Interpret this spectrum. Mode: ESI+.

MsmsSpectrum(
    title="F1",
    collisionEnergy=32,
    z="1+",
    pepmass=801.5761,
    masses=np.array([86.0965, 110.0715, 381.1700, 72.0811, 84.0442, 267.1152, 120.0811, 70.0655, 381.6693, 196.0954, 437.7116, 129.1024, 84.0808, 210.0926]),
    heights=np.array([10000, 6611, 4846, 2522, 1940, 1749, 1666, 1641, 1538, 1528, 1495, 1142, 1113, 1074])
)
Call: Fragments with one fitting formula: 129.1024 C6H13N2O+, 120.0811 C8H10N+, 110.0715 C5H8N3+, 86.0965 C5H12N+, 84.0808 C5H10N+, 84.0442 C4H6NO+, 72.0811 C4H10N+, 70.0655 C4H8N+. Often a marker: 120.0811 (phenylalanine immonium), 110.0715 (histidine immonium), 86.0965 (leucine or isoleucine immonium); isomers are possible. The spectrum may be mixed. RT 9.1 min.

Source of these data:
Organism: Homo sapiens
Mass spectrometer: Thermo Q Exactive HF-X Orbitrap
Material: seminal plasma
Birth outcome: Live birth
Clinical group: low semen quality
Sample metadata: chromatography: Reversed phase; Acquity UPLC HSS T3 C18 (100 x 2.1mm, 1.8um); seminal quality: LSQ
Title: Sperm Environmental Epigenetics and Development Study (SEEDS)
